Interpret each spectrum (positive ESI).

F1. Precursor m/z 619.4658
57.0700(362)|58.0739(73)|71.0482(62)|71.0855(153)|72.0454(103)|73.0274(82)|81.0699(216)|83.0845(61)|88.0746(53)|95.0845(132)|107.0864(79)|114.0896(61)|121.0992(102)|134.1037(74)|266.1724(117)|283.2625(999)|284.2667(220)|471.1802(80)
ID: C34H64N2NaO6+; most likely C34H64N2O6 as [M+Na]+. No structure assigned. A better scan would help confirm this. Confidence 0.74. Elutes at 8.3 min.
Assigned peaks: 57.0700 C4H9+ | 71.0482 C4H7O+ | 71.0855 C5H11+ | 73.0274 C3H5O2+ | 81.0699 C6H9+ | 83.0845 C6H11+ | 88.0746 C4H10NO+ | 95.0845 C7H11+ | 266.1724 C13H25NNaO3+ | 283.2625 C18H35O2+

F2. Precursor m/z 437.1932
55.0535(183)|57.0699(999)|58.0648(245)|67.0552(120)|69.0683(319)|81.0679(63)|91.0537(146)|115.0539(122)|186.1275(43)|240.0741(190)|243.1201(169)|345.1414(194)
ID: [M+Na]+ of C24H30O6; best candidate, uncertain: Eplerenone, COC(=O)C1CC2=CC(=O)CCC2(C)C23OC2CC2(C)C(CCC24CCC(=O)O4)C13. A better scan would help confirm this. Confidence 0.52. Elutes at 8.3 min.
Possible structures for C24H30O6 [M+Na]+ (probability): Eplerenone, COC(=O)C1CC2=CC(=O)CCC2(C)C23OC2CC2(C)C(CCC24CCC(=O)O4)C13 0.52 | none of these 0.48
Assigned peaks: 55.0535 C4H7+ | 57.0699 C4H9+ | 91.0537 C7H7+ | 115.0539 C9H7+ | 240.0741 C13H13NaO3+• | 243.1201 C10H20NaO5+ loss of C14H10O

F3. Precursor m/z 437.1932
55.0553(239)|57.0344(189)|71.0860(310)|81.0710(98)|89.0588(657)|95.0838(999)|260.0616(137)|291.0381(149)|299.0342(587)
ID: Best ion formula, uncertain: C24H30NaO6+. A better scan would help confirm this. Confidence 0.85. Elutes at 8.3 min.
Possible structures for C24H30O6 [M+Na]+ (probability): Eplerenone, COC(=O)C1CC2=CC(=O)CCC2(C)C23OC2CC2(C)C(CCC24CCC(=O)O4)C13 0.30 | none of these 0.70
Assigned peaks: 71.0860 C5H11+

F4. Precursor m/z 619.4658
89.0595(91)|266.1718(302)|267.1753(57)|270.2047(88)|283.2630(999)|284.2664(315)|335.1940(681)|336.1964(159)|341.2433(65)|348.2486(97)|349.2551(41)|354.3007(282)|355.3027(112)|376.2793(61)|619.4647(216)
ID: C34H64N2NaO6+; most likely C34H64N2O6 as [M+Na]+. No structure assigned. Confidence 0.79. Elutes at 8.4 min.
Assigned peaks: 266.1718 C13H25NNaO3+ | 283.2630 C18H35O2+ | 335.1940 C16H28N2NaO4+ | 348.2486 C19H35NNaO3+ | 354.3007 C21H40NO3+ | 619.4647 C34H64N2NaO6+ (precursor)

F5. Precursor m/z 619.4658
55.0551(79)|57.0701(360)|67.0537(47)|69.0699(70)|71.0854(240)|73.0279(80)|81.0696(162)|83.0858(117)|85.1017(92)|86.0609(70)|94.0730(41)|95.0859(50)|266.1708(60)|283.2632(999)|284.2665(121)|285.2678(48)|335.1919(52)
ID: C34H64N2NaO6+; most likely C34H64N2O6 as [M+Na]+. No structure assigned. A better scan would help confirm this. Confidence 0.74. Elutes at 8.4 min.
Assigned peaks: 55.0551 C4H7+ | 57.0701 C4H9+ | 67.0537 C5H7+ | 69.0699 C5H9+ | 71.0854 C5H11+ | 73.0279 C3H5O2+ | 81.0696 C6H9+ | 83.0858 C6H11+ | 85.1017 C6H13+ | 86.0609 C4H8NO+ | 95.0859 C7H11+ | 266.1708 C13H25NNaO3+ | 283.2632 C18H35O2+ | 335.1919 C16H28N2NaO4+

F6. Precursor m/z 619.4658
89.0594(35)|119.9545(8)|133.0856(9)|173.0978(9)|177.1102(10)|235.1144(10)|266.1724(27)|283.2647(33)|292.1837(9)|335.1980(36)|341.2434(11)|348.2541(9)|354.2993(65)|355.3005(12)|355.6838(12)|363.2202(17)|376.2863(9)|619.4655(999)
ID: C34H64N2NaO6+; most likely C34H64N2O6 as [M+Na]+. No structure assigned. A better scan would help confirm this. Confidence 0.74. Elutes at 8.4 min.
Assigned peaks: 266.1724 C13H25NNaO3+ | 348.2541 C21H34NO3+ | 354.2993 C21H40NO3+ | 619.4655 C34H64N2NaO6+ (precursor)

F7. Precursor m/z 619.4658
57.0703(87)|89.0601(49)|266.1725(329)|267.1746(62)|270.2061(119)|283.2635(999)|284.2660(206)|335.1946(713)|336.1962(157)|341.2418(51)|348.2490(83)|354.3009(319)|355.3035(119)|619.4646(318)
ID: C34H64N2NaO6+; most likely C34H64N2O6 as [M+Na]+. No structure assigned. Confidence 0.79. Elutes at 8.4 min.
Assigned peaks: 57.0703 C4H9+ | 266.1725 C13H25NNaO3+ | 270.2061 C15H28NO3+ | 283.2635 C18H35O2+ | 348.2490 C19H35NNaO3+ | 354.3009 C21H40NO3+ | 619.4646 C34H64N2NaO6+ (precursor)

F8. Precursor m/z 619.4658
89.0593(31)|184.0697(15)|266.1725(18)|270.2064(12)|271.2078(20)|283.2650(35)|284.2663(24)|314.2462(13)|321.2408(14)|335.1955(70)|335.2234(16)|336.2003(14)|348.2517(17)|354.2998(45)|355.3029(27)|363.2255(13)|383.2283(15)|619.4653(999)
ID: C34H64N2NaO6+; most likely C34H64N2O6 as [M+Na]+. No structure assigned. A better scan would help confirm this. Confidence 0.74. Elutes at 8.4 min.
Assigned peaks: 266.1725 C13H25NNaO3+ | 270.2064 C15H28NO3+ | 335.1955 C18H27N2O4+ | 335.2234 C23H29NO+• | 354.2998 C21H40NO3+ | 363.2255 C18H32N2NaO4+ | 619.4653 C34H64N2NaO6+ (precursor)

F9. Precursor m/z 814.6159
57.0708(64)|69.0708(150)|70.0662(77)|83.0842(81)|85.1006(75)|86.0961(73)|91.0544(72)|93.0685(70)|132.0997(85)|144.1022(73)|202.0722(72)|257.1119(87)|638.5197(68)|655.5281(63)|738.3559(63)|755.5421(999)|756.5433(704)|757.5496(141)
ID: Losses from the precursor: C3H9N to 755.5421. Fragments with one fitting formula: 144.1022 C7H14NO2+, 91.0544 C7H7+, 86.0961 C5H12N+, 85.1006 C6H13+. Elutes at 8.4 min.

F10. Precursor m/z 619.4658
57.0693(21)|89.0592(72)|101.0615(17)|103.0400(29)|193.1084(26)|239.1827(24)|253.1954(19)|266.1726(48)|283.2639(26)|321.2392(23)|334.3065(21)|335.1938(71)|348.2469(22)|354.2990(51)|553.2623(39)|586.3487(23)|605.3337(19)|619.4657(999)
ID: C34H64N2NaO6+; most likely C34H64N2O6 as [M+Na]+. No structure assigned. A better scan would help confirm this. Confidence 0.74. Elutes at 8.4 min.
Assigned peaks: 57.0693 C4H9+ | 193.1084 C11H15NO2+• | 253.1954 C19H25+ | 266.1726 C13H25NNaO3+ | 283.2639 C18H35O2+ | 334.3065 C20H41NNaO+ | 335.1938 C16H28N2NaO4+ | 619.4657 C34H64N2NaO6+ (precursor)

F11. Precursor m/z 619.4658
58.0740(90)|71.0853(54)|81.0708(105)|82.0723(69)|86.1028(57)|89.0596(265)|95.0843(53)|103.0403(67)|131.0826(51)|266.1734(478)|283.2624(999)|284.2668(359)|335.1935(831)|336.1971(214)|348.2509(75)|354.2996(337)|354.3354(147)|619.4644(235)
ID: C34H64N2NaO6+; most likely C34H64N2O6 as [M+Na]+. No structure assigned. Confidence 0.76. Elutes at 8.4 min.
Assigned peaks: 71.0853 C5H11+ | 283.2624 C18H35O2+ | 335.1935 C16H28N2NaO4+ | 354.2996 C21H40NO3+ | 354.3354 C22H44NO2+ | 619.4644 C34H64N2NaO6+ (precursor)

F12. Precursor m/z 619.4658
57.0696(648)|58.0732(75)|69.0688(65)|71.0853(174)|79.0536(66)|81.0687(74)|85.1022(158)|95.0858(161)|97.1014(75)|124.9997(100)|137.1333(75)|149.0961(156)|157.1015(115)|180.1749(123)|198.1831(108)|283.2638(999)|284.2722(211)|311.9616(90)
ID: C34H64N2NaO6+; most likely C34H64N2O6 as [M+Na]+. No structure assigned. A better scan would help confirm this. Confidence 0.74. Elutes at 8.4 min.
Assigned peaks: 57.0696 C4H9+ | 69.0688 C5H9+ | 71.0853 C5H11+ | 79.0536 C6H7+ | 95.0858 C7H11+ | 97.1014 C7H13+ | 149.0961 C10H13O+ | 157.1015 C12H13+ | 180.1749 C12H22N+ | 283.2638 C18H35O2+

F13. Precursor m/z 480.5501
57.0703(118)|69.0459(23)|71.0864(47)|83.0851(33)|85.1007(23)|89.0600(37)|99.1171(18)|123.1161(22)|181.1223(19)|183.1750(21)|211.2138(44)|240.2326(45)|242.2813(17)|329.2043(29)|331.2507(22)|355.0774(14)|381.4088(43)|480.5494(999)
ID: Best ion formula, uncertain: C33H70N+. Elutes at 8.5 min.

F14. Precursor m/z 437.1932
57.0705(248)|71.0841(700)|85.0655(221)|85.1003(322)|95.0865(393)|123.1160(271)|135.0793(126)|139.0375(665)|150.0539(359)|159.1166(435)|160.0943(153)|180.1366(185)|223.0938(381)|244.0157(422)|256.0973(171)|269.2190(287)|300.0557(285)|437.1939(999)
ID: Best ion formula, uncertain: C24H30NaO6+. A better scan would help confirm this. Elutes at 8.5 min.

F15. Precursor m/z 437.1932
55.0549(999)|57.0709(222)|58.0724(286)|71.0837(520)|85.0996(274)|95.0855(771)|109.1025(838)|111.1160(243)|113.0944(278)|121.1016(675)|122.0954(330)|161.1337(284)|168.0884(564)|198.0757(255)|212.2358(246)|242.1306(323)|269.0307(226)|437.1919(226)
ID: Best ion formula, uncertain: C24H30NaO6+. Elutes at 8.5 min.

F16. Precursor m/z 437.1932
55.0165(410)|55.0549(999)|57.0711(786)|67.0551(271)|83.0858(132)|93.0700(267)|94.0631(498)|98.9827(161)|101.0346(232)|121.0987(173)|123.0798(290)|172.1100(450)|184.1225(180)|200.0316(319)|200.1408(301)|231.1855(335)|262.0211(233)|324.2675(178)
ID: Best ion formula, uncertain: C24H30NaO6+. A better scan would help confirm this. Confidence 0.80. Elutes at 8.5 min.
Assigned peaks: 55.0549 C4H7+ | 67.0551 C5H7+ | 83.0858 C6H11+ | 93.0700 C7H9+ | 123.0798 C8H11O+ | 200.0316 C8H8O6+•

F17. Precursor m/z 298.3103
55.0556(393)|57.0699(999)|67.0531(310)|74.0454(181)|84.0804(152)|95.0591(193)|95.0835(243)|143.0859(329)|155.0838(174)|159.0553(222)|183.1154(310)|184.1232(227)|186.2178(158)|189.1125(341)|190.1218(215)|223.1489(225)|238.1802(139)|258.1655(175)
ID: Ion formula C19H40NO+; adduct and structure open. Much of the strong signal is not assigned to this ion. Elutes at 8.5 min.

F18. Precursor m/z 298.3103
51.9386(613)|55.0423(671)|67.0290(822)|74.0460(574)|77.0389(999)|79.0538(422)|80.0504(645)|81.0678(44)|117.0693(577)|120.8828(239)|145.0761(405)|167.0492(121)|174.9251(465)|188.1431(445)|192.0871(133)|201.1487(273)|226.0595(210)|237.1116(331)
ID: Best ion formula, uncertain: C19H40NO+. Much of the strong signal is not assigned to this ion. Elutes at 8.5 min.

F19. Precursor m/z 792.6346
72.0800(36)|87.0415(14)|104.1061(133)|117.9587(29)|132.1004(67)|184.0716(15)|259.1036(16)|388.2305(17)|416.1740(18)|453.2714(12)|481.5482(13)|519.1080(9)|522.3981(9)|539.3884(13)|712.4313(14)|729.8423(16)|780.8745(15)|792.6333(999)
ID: Best ion formula, uncertain: C47H86NO8+. Elutes at 8.5 min.
Assigned peaks: 72.0800 C4H10N+ | 104.1061 C5H14NO+ | 259.1036 C11H17NO6+• | 388.2305 C19H34NO7+ | 522.3981 C27H56NO8+ | 792.6333 C47H86NO8+ (precursor)

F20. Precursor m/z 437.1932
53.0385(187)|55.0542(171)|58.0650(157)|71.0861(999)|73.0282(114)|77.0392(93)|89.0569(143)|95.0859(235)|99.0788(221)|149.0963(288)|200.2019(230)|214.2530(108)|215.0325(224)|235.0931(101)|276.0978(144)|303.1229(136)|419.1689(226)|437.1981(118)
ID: Best ion formula, uncertain: C24H30NaO6+. A better scan would help confirm this. Confidence 0.85. Elutes at 8.6 min.
Possible structures for C24H30O6 [M+Na]+ (probability): Eplerenone, COC(=O)C1CC2=CC(=O)CCC2(C)C23OC2CC2(C)C(CCC24CCC(=O)O4)C13 0.36 | none of these 0.64
Assigned peaks: 53.0385 C4H5+ | 55.0542 C4H7+ | 71.0861 C5H11+ | 73.0282 C3H5O2+ | 77.0392 C6H5+ | 95.0859 C7H11+ | 149.0963 C10H13O+ | 215.0325 C12H7O4+ | 235.0931 C11H16NaO4+ | 303.1229 C17H19O5+ loss of C7H11NaO

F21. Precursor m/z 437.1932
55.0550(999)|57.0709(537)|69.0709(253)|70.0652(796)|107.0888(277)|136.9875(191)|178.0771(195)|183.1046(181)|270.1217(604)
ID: Fragments with one fitting formula: 70.0652 C4H8N+, 55.0550 C4H7+. Elutes at 8.6 min.

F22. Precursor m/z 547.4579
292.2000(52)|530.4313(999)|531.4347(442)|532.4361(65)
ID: C32H59N4O3+; most likely C32H55N3O3 as [M+NH4]+. No structure assigned. Confidence 0.77. Elutes at 8.6 min.
Possible structures for C32H55N3O3 [M+NH4]+ (probability): CCCCCCCCCCCCCCCC(=O)Nc1cc(NC(=O)C(C)(C)C)cc(NC(=O)C(C)(C)C)c1 (in silico) 0.18 | none of these 0.82
Assigned peaks: 292.2000 C16H26N3O2+ | 530.4313 C32H56N3O3+ loss of NH3

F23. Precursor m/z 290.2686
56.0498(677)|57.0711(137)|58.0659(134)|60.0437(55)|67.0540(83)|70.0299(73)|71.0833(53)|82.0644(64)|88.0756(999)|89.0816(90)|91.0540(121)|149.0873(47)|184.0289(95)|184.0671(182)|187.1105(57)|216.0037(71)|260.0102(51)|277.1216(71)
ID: C16H36NO3+; most likely C16H35NO3 as [M+H]+. No structure assigned. A better scan would help confirm this. Confidence 0.74. Elutes at 8.6 min.
Possible structures (probability): 16-hydroxypalmitic acid, O=C(O)CCCCCCCCCCCCCCCO as [M+NH4]+ 0.19 | 5-[(2-hydroxy-3-octoxypropyl)amino]pentan-1-ol, CCCCCCCCOCC(O)CNCCCCCO as [M+H]+ 0.04 | hydroxyhexadecanoate, CCCCCCCCCCCCCCC(O)C(=O)O as [M+NH4]+ 0.04 | none of these 0.73
Assigned peaks: 56.0498 C3H6N+ | 58.0659 C3H8N+ | 60.0437 C2H6NO+ | 67.0540 C5H7+ | 82.0644 C5H8N+ | 88.0756 C4H10NO+ | 91.0540 C7H7+ loss of C9H29NO3

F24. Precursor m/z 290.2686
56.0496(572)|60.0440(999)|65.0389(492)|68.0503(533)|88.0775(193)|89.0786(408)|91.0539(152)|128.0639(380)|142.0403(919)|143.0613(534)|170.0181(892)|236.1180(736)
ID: Ion formula C16H36NO3+; adduct and structure open. A better scan would help confirm this. Elutes at 8.6 min.

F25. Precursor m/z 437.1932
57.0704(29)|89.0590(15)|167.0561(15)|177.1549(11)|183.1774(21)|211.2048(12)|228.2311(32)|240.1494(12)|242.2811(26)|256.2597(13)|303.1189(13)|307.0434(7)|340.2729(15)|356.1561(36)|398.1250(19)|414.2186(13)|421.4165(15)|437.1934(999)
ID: Best ion formula, uncertain: C24H30NaO6+. A better scan would help confirm this. Elutes at 8.6 min.

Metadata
Organism: Tunicata
Mass spectrometer: 6545 Q-TOF LC/MS
Preparation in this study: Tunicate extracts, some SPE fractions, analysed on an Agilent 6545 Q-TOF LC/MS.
Method: Agilent 6545 Q-TOF LC/MS
Material: tunicate
Study: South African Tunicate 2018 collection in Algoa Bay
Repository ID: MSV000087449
